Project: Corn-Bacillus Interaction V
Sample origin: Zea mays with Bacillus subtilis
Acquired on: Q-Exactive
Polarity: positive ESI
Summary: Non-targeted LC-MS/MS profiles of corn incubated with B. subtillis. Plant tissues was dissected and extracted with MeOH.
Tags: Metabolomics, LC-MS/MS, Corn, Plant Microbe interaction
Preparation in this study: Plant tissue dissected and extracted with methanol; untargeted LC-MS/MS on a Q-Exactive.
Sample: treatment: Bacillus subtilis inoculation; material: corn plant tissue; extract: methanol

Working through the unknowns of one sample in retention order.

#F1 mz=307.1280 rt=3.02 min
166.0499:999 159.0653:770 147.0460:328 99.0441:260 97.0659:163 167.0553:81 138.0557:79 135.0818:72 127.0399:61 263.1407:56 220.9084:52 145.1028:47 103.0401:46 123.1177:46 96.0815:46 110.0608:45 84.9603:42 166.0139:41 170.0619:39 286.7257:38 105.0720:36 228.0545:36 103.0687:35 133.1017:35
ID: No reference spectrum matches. No formula scored well. Fragments with one fitting formula: 138.0557 C7H8NO2+, 99.0441 C5H7O2+.

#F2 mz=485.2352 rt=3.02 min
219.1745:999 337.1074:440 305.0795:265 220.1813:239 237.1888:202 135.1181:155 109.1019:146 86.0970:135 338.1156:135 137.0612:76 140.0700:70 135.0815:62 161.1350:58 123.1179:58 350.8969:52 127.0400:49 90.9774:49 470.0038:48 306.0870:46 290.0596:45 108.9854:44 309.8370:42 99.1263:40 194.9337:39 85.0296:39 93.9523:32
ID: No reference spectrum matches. No formula scored well. Fragments with one fitting formula: 109.1019 C8H13+, 86.0970 C5H12N+.

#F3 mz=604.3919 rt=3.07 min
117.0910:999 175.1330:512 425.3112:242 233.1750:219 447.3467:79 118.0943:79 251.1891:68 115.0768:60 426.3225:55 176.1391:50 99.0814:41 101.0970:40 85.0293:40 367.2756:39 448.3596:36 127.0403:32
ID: Likely formula C27H54O13 ([M+NH4]+, ion C27H58NO13+). Estimated probability 0.82.
Chance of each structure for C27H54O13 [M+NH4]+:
- CC(O)COC(C)COC(C)COC(C)COC(C)COC(C)COC(C)COC1OC(CO)C(O)C(O)C1O (in silico) 0.14
- CC(CO)OCC(C)OCC(C)OCC(C)OCC(C)OCC(C)OCC(C)OC1OC(CO)C(O)C(O)C1O (in silico) 0.04
- not listed 0.82
Peak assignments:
- 426.3225 = C24H44NO5+
- 425.3112 = C21H45O8+
- 233.1750 = C12H25O4+
- 175.1330 = C9H19O3+
- 117.0910 = C6H13O2+
- 99.0814 = C6H11O+

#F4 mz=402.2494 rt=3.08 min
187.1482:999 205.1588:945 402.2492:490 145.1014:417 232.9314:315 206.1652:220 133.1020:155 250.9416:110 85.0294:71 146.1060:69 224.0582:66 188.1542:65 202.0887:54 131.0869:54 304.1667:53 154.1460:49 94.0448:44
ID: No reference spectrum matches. No formula scored well. Fragments with one fitting formula: 145.1014 C11H13+, 133.1020 C10H13+.

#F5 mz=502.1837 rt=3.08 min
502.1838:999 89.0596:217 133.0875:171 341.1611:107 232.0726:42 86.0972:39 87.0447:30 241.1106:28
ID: Likely formula C27H29NO7 ([M+Na]+, ion C27H29NNaO7+). This ion alone may not settle the call. Estimated probability 0.87.
Peak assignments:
- 502.1838 = C27H29NNaO7+ (precursor)
- 341.1611 = C17H25O7+
- 241.1106 = C15H15NO2+•
- 232.0726 = C14H11NNaO+
- 87.0447 = C4H7O2+
- 86.0972 = C5H12N+

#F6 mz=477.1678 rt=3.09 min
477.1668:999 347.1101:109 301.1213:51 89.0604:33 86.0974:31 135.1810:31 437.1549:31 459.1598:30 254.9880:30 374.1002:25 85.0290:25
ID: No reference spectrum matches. No formula scored well. Fragments with one fitting formula: 89.0604 C4H9O2+, 85.0290 C4H5O2+.

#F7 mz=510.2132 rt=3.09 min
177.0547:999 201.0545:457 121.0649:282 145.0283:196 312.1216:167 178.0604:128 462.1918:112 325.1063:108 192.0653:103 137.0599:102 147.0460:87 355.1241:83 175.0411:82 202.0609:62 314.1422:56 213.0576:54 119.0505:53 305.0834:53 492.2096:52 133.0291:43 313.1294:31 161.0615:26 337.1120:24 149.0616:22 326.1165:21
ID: [M+H]+ of C28H31NO8, probably Erythro-canabisine H, COc1cc(C(O)C(CO)Oc2ccc(C=CC(=O)NCCc3ccc(O)cc3)cc2OC)ccc1O. Estimated probability 0.75.
Chance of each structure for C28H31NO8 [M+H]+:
- Erythro-canabisine H, COc1cc(C(O)C(CO)Oc2ccc(C=CC(=O)NCCc3ccc(O)cc3)cc2OC)ccc1O 0.75
- not listed 0.25
Peak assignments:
- 462.1918 = C27H28NO6+ (loss of CH4O2)
- 325.1063 = C19H17O5+
- 312.1216 = C15H20O7+•
- 201.0545 = C12H9O3+
- 192.0653 = C10H10NO3+
- 177.0547 = C10H9O3+ feruloyl acylium
- 145.0283 = C9H5O2+
- 137.0599 = C8H9O2+
- 133.0291 = C8H5O2+
- 121.0649 = C8H9O+ (*CCc1ccc(O)cc1)

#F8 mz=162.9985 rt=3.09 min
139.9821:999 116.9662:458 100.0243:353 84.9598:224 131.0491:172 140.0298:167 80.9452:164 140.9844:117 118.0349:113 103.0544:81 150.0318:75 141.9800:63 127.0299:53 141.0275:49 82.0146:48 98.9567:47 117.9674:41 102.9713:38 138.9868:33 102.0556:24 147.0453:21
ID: Reads as inorganic or metal-containing ion. This scan alone may not settle the call. Estimated probability 0.78.

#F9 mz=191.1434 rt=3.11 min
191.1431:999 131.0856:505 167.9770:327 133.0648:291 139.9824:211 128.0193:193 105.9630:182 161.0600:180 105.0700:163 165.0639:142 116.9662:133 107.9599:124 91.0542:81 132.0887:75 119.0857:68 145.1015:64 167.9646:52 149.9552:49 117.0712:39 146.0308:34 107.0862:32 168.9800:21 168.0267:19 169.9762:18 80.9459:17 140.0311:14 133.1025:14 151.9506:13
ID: Likely formula C13H18O ([M+H]+, ion C13H19O+).

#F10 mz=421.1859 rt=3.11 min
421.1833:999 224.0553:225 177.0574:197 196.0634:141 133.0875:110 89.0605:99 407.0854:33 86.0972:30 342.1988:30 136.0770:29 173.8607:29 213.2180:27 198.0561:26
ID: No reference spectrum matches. No formula scored well. Fragments with one fitting formula: 89.0605 C4H9O2+, 86.0972 C5H12N+.

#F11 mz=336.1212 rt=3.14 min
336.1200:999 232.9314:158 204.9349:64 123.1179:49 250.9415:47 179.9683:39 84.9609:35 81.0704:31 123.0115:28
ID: Ion formula C18H19NNaO4+; adduct and structure open. This ion alone may not settle the call.

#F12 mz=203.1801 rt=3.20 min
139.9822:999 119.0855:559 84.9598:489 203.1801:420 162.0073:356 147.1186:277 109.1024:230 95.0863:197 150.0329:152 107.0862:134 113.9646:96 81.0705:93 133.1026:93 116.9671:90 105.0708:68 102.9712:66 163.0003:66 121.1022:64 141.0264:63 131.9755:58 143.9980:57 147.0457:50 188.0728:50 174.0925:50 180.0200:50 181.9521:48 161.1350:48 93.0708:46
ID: Ion formula C15H23+; adduct and structure open. Some main peaks are unassigned, so the spectrum may be mixed.

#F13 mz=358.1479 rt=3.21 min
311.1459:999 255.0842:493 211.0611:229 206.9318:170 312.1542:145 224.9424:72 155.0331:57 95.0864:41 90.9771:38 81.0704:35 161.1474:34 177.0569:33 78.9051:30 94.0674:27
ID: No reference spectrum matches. Ranked ion formulas (unconfirmed): C14H25NNaO8+ (66% of fragment height).

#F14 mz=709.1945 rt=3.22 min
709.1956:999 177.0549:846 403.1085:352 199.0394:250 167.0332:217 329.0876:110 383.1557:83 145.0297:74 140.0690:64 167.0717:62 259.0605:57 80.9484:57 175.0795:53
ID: [M+Na]+ of C30H38O18; a weak lead is COc1cc(C=CC(=O)OCC2OC(COC(C)=O)(OC3OC(COC(C)=O)C(OC(C)=O)C(O)C3OC(C)=O)C(O)C2O)ccc1O or something close to it. Estimated probability 0.52.
Chance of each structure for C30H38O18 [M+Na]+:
- COc1cc(C=CC(=O)OC2C(O)C(CO)OC2(COC(C)=O)OC2OC(COC(C)=O)C(O)C(OC(C)=O)C2OC(C)=O)ccc1O 0.19
- COc1cc(C=CC(=O)OCC2OC(COC(C)=O)(OC3OC(COC(C)=O)C(OC(C)=O)C(O)C3OC(C)=O)C(O)C2O)ccc1O 0.17
- not listed 0.64
Peak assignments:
- 709.1956 = C30H38NaO18+ (precursor)
- 403.1085 = C13H23O14+
- 383.1557 = C15H27O11+
- 329.0876 = C14H17O9+
- 259.0605 = C14H11O5+
- 199.0394 = C12H7O3+
- 177.0549 = C10H9O3+
- 167.0332 = C8H7O4+

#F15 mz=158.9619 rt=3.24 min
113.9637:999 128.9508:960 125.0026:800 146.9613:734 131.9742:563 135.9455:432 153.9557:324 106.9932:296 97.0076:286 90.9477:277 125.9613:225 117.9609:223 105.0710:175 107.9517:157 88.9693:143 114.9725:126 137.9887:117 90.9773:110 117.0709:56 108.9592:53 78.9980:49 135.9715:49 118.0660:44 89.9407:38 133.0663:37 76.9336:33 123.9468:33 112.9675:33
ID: Reads as inorganic or metal-containing ion. Estimated probability 0.80.

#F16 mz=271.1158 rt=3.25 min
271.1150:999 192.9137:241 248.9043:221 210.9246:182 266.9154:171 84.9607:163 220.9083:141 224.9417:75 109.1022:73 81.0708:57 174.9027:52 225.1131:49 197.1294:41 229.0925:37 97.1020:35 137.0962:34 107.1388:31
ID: Reads as inorganic or metal-containing ion. This scan alone may not settle the call. Estimated probability 0.78.

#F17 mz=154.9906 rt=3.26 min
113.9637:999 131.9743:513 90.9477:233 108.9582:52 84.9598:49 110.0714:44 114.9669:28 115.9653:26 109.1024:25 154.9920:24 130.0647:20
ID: Reads as inorganic or metal-containing ion. Estimated probability 0.80.

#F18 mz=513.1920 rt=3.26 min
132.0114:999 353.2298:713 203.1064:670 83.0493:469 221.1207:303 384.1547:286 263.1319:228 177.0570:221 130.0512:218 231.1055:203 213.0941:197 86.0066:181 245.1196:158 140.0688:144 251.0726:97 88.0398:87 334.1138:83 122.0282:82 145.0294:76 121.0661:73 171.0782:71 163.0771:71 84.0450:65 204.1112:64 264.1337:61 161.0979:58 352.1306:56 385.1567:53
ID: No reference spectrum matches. No formula scored well. Fragments with one fitting formula: 88.0398 C3H6NO2+, 84.0450 C4H6NO+, 83.0493 C5H7O+.

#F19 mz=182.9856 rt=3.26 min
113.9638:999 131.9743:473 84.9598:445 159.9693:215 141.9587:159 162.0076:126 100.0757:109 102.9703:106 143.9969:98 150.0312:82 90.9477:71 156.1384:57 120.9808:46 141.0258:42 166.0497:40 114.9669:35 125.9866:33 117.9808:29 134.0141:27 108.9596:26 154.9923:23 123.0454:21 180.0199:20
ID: Reads as inorganic or metal-containing ion. Estimated probability 0.80.
